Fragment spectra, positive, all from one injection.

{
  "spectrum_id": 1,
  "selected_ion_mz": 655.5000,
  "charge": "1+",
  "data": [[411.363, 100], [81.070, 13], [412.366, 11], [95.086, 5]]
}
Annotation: Low-mass fragments fit 95.086 C7H11+, 81.070 C6H9+. RT = 6.5 min

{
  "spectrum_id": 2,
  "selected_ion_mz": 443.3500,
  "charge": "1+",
  "data": [[395.330, 100, "C28H43O+"], [407.331, 88, "C29H43O+"], [173.096, 56, "C12H13O+"], [81.070, 38, "C6H9+"], [95.086, 38, "C7H11+"], [443.354, 38, "C29H47O3+ (precursor)"], [109.102, 31, "C8H13+"], [107.085, 27, "C8H11+"], [133.102, 24], [425.342, 23, "C29H45O2+"], [123.080, 22], [269.190, 21, "C19H25O+"], [267.174, 20], [93.070, 18, "C7H9+"], [73.029, 16, "C3H5O2+"], [135.117, 14, "C10H15+"], [71.086, 14, "C5H11+"], [121.102, 13], [119.085, 13, "C9H11+"], [408.333, 13], [83.086, 8, "C6H11+"], [253.160, 8]]
}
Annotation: Best ion formula, uncertain: C29H47O3+. This ion alone may not settle the call. RT = 6.1 min

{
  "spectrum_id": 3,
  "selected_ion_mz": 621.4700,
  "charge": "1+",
  "data": [[621.468, 100, "C35H66NaO7+ (precursor)"], [183.102, 31, "C10H15O3+"], [83.049, 27, "C5H7O+"], [229.106, 26, "C11H17O5+"], [293.175, 16, "C17H25O4+"], [59.050, 15, "C3H7O+"], [119.086, 13, "C9H11+"], [264.269, 12], [95.086, 12, "C7H11+"], [87.044, 11, "C4H7O2+"], [107.086, 11, "C8H11+"], [109.101, 11, "C8H13+"], [211.097, 11, "C11H15O4+"], [99.044, 10, "C5H7O2+"], [123.081, 10], [165.091, 10, "C10H13O2+"], [97.102, 9, "C7H13+"], [209.078, 9, "C9H14NaO4+"], [57.071, 9, "C4H9+"], [447.351, 8], [83.086, 8, "C6H11+"], [73.029, 8, "C3H5O2+"]]
}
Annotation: Best ion formula, uncertain: C35H66NaO7+. This ion alone may not settle the call. RT = 6.8 min

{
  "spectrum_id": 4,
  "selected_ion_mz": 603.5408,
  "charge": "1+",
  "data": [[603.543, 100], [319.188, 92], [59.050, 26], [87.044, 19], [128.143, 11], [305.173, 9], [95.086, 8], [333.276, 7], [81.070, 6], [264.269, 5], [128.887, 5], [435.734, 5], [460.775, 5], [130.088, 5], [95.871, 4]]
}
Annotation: Low-mass fragments fit 128.143 C8H18N+, 95.086 C7H11+, 87.044 C4H7O2+, 81.070 C6H9+, 59.050 C3H7O+. RT = 7.1 min

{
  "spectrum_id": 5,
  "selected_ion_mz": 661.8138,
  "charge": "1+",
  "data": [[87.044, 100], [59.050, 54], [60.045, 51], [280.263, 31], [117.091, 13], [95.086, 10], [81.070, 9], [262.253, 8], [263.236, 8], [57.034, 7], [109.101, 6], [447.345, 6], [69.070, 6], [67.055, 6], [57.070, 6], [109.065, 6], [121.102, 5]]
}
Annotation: Low-mass fragments fit 117.091 C6H13O2+, 109.101 C8H13+, 95.086 C7H11+, 87.044 C4H7O2+, 81.070 C6H9+, 69.070 C5H9+, 67.055 C5H7+, 60.045 C2H6NO+, 59.050 C3H7O+, 57.070 C4H9+, 57.034 C3H5O+. RT = 6.4 min

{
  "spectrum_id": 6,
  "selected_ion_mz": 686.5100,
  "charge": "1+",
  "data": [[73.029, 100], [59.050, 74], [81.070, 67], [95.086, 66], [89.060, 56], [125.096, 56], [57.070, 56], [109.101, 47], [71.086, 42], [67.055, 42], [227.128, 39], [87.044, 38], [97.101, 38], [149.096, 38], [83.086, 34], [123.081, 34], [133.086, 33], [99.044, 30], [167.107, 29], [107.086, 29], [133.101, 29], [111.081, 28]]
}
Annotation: Low-mass fragments fit 149.096 C10H13O+, 111.081 C7H11O+, 109.101 C8H13+, 107.086 C8H11+, 99.044 C5H7O2+, 97.101 C7H13+, 95.086 C7H11+, 89.060 C4H9O2+, 87.044 C4H7O2+, 83.086 C6H11+, 81.070 C6H9+, 73.029 C3H5O2+, 71.086 C5H11+, 67.055 C5H7+, 59.050 C3H7O+, 57.070 C4H9+. RT = 6.2 min

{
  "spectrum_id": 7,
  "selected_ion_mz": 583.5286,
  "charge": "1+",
  "data": [[265.253, 100, "C18H33O+"], [247.242, 50, "C18H31+"], [283.261, 42], [81.070, 39, "C6H9+"], [135.117, 34, "C10H15+"], [71.086, 33, "C5H11+"], [57.070, 31, "C4H9+"], [95.086, 31, "C7H11+"], [97.101, 30, "C7H13+"], [149.133, 28, "C11H17+"], [83.086, 28, "C6H11+"], [282.278, 26], [121.101, 25], [69.070, 25, "C5H9+"], [109.101, 25, "C8H13+"], [85.102, 22, "C6H13+"], [153.128, 18, "C10H17O+"], [57.034, 17, "C3H5O+"], [163.149, 16, "C12H19+"], [59.050, 16, "C3H7O+"], [139.112, 16, "C9H15O+"], [281.294, 15]]
}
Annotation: Ion C36H71O5+, likely [M+H]+ of C36H70O5; structure open. RT = 7.2 min.
Possible structures for C36H70O5 [M+H]+ (probability): 21% 12-(12-hydroxyoctadecanoyloxy)octadecanoic acid, CCCCCCC(O)CCCCCCCCCCC(=O)OC(CCCCCC)CCCCCCCCCCC(=O)O; 5% 12-(7-hydroxyoctadecanoyloxy)octadecanoic acid, CCCCCCCCCCCC(O)CCCCCC(=O)OC(CCCCCC)CCCCCCCCCCC(=O)O; 4% 8-hydroxyoctadecanoyl 8-hydroxyoctadecanoate, CCCCCCCCCCC(O)CCCCCCC(=O)OC(=O)CCCCCCC(O)CCCCCCCCCC; 3% 12-hydroxyoctadecanoyl 12-hydroxyoctadecanoate, CCCCCCC(O)CCCCCCCCCCC(=O)OC(=O)CCCCCCCCCCC(O)CCCCCC; 3% 4-hydroxyoctadecanoyl 4-hydroxyoctadecanoate, CCCCCCCCCCCCCCC(O)CCC(=O)OC(=O)CCC(O)CCCCCCCCCCCCCC; 64% something else

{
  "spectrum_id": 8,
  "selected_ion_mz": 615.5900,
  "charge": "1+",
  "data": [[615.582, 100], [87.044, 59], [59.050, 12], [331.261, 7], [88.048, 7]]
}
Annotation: Low-mass fragments fit 87.044 C4H7O2+, 59.050 C3H7O+. Ranked ion formulas (unconfirmed): C38H79O5+ (60% of fragment height). RT = 7.2 min

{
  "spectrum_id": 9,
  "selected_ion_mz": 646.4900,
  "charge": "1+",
  "data": [[313.273, 100, "C19H37O3+"], [373.223, 71, "C19H33O7+"], [173.117, 68, "C9H17O3+"], [71.086, 64, "C5H11+"], [109.101, 57, "C8H13+"], [81.070, 43, "C6H9+"], [95.086, 41, "C7H11+"], [125.096, 38], [264.268, 33, "C18H34N+"], [99.044, 33, "C5H7O2+"], [57.070, 32, "C4H9+"], [83.086, 31, "C6H11+"], [59.050, 30, "C3H7O+"], [611.450, 30, "C35H63O8+"], [99.081, 28, "C6H11O+"], [227.128, 26, "C12H19O4+"], [355.213, 25, "C19H31O6+"], [67.055, 25, "C5H7+"], [97.101, 24, "C7H13+"], [189.112, 23, "C9H17O4+"], [155.107, 23, "C9H15O2+"], [411.348, 22, "C25H47O4+"]]
}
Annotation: Best ion formula, uncertain: C35H68NO9+. This scan alone may not settle the call. RT = 6.1 min

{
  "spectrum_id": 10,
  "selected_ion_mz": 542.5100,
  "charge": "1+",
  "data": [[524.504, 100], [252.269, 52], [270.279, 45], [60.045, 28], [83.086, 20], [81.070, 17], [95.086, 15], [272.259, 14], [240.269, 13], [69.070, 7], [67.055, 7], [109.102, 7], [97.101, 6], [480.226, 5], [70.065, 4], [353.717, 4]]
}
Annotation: Low-mass fragments fit 109.102 C8H13+, 97.101 C7H13+, 95.086 C7H11+, 83.086 C6H11+, 81.070 C6H9+, 69.070 C5H9+, 67.055 C5H7+, 60.045 C2H6NO+. RT = 7.2 min

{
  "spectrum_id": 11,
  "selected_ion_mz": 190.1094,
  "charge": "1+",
  "data": [[149.082, 100, "C7H9N4+"], [67.030, 44, "C3H3N2+"], [108.905, 42], [148.087, 39, "C8H10N3+"], [107.061, 34, "C6H7N2+"], [190.110, 26, "C9H12N5+ (precursor)"], [149.931, 26], [80.050, 22, "C5H6N+"], [167.007, 20], [124.087, 15, "C6H10N3+"], [108.056, 14, "C5H6N3+"], [149.023, 13], [150.090, 11, "C7H10N4+•"], [123.972, 9], [130.065, 6], [173.082, 6, "C9H9N4+"], [107.967, 6], [148.996, 5], [123.965, 5], [167.942, 5], [122.072, 5, "C6H8N3+"], [125.980, 4]]
}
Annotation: The ion is C9H12N5+. This scan alone may not settle the call. RT = 7.0 min

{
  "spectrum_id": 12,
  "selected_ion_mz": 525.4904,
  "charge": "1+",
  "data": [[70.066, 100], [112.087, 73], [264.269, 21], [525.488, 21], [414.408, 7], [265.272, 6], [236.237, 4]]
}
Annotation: Low-mass fragments fit 112.087 C5H10N3+, 70.066 C4H8N+. RT = 7.2 min

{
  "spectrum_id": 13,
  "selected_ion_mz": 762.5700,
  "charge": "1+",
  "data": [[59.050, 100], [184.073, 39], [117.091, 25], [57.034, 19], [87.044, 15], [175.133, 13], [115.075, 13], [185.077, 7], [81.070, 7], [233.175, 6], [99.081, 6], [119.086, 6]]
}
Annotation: Low-mass fragments fit 119.086 C9H11+, 117.091 C6H13O2+, 99.081 C6H11O+, 87.044 C4H7O2+, 81.070 C6H9+, 59.050 C3H7O+, 57.034 C3H5O+. RT = 6.7 min

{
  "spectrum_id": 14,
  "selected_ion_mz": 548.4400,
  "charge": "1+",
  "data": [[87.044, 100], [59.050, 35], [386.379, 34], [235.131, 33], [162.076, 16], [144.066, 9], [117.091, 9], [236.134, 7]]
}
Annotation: Low-mass fragments fit 144.066 C6H10NO3+, 117.091 C6H13O2+, 87.044 C4H7O2+, 59.050 C3H7O+. RT = 6.8 min

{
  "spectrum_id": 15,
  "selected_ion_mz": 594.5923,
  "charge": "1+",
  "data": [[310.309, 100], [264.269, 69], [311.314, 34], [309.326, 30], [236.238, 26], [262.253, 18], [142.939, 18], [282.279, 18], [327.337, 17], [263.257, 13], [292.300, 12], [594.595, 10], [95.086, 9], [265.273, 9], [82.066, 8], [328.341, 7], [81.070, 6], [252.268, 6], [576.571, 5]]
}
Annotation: Low-mass fragments fit 95.086 C7H11+, 82.066 C5H8N+, 81.070 C6H9+. RT = 7.1 min

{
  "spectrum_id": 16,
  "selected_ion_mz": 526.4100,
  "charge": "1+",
  "data": [[207.102, 100, "C12H15O3+"], [70.066, 56], [112.087, 39], [165.091, 37, "C10H13O2+"], [81.070, 30, "C6H9+"], [179.107, 29, "C11H15O2+"], [99.044, 28, "C5H7O2+"], [225.112, 28, "C12H17O4+"], [95.086, 27, "C7H11+"], [267.268, 26, "C18H35O+"], [71.086, 22, "C5H11+"], [85.101, 17, "C6H13+"], [87.044, 17, "C4H7O2+"], [57.070, 16, "C4H9+"], [183.102, 15, "C10H15O3+"], [109.101, 14, "C8H13+"], [69.070, 14, "C5H9+"], [161.096, 13, "C11H13O+"], [189.092, 13, "C12H13O2+"], [101.060, 13, "C5H9O2+"], [119.086, 12, "C9H11+"], [123.117, 12, "C9H15+"]]
}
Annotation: The ion is C30H56NO6+. This scan alone may not settle the call. RT = 6.3 min

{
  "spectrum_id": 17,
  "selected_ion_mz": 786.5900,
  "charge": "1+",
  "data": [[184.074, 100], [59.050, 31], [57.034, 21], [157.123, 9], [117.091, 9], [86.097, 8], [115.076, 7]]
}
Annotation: Low-mass fragments fit 157.123 C9H17O2+, 117.091 C6H13O2+, 115.076 C6H11O2+, 86.097 C5H12N+, 59.050 C3H7O+, 57.034 C3H5O+. RT = 7.1 min

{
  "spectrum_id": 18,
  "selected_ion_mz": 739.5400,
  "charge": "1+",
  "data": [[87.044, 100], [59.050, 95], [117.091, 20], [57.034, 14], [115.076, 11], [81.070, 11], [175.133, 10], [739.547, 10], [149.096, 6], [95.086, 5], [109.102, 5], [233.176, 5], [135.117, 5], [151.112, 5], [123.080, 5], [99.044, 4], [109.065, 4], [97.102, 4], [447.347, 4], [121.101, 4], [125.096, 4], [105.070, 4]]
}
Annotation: Low-mass fragments fit 149.096 C10H13O+, 117.091 C6H13O2+, 115.076 C6H11O2+, 109.102 C8H13+, 95.086 C7H11+, 87.044 C4H7O2+, 81.070 C6H9+, 59.050 C3H7O+, 57.034 C3H5O+. Ranked ion formulas (unconfirmed): C41H76N2O7P+ (100% of fragment height). RT = 6.6 min

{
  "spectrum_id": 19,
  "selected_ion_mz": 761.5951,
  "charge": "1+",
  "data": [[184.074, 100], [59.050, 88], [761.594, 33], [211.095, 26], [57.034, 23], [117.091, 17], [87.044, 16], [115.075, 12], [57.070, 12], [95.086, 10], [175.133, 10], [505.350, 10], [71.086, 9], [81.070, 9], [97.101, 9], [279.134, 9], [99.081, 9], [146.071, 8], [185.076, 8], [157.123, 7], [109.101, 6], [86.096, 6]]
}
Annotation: Low-mass fragments fit 157.123 C9H17O2+, 146.071 C8H8N3+, 117.091 C6H13O2+, 109.101 C8H13+, 99.081 C6H11O+, 97.101 C7H13+, 95.086 C7H11+, 87.044 C4H7O2+, 86.096 C5H12N+, 81.070 C6H9+, 71.086 C5H11+, 59.050 C3H7O+, 57.070 C4H9+, 57.034 C3H5O+. RT = 7.0 min

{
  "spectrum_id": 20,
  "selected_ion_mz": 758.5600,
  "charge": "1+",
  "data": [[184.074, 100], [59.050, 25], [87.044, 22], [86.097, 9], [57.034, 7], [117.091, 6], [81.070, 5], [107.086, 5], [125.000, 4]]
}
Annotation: Low-mass fragments fit 117.091 C6H13O2+, 87.044 C4H7O2+, 86.097 C5H12N+, 81.070 C6H9+, 59.050 C3H7O+, 57.034 C3H5O+. Ranked ion formulas (unconfirmed): C42H82NO6P2+ (100% of fragment height); C45H76NO8+ (96% of fragment height). RT = 6.1 min

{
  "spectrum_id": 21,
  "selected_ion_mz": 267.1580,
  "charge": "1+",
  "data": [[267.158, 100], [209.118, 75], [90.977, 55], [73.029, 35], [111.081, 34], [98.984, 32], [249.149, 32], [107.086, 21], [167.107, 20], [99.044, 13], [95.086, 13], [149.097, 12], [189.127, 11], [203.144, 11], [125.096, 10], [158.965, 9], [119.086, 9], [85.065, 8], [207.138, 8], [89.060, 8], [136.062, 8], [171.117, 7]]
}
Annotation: Mass differences fit H2O to 249.149. Low-mass fragments fit 149.097 C10H13O+, 119.086 C9H11+, 111.081 C7H11O+, 107.086 C8H11+, 95.086 C7H11+, 89.060 C4H9O2+, 85.065 C5H9O+, 73.029 C3H5O2+. RT = 7.0 min

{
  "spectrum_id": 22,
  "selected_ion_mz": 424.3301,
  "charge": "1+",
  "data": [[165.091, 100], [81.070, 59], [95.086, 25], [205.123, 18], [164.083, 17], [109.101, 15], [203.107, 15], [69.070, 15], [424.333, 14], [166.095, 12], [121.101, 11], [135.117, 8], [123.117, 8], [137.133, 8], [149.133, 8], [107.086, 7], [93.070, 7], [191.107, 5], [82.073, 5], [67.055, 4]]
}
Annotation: Low-mass fragments fit 149.133 C11H17+, 137.133 C10H17+, 135.117 C10H15+, 123.117 C9H15+, 109.101 C8H13+, 107.086 C8H11+, 95.086 C7H11+, 93.070 C7H9+, 81.070 C6H9+, 69.070 C5H9+. RT = 6.2 min

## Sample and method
Organism or sample type: Homo sapiens
MS platform: Q Exactive
Sample: material: feces; extract: ethanol-water (9:1); method: C18 positive ESI, Q Exactive; clinical group: healthy
Project: Amerindians UrbanizationGradient
Tags: feces, urine, skin, urban
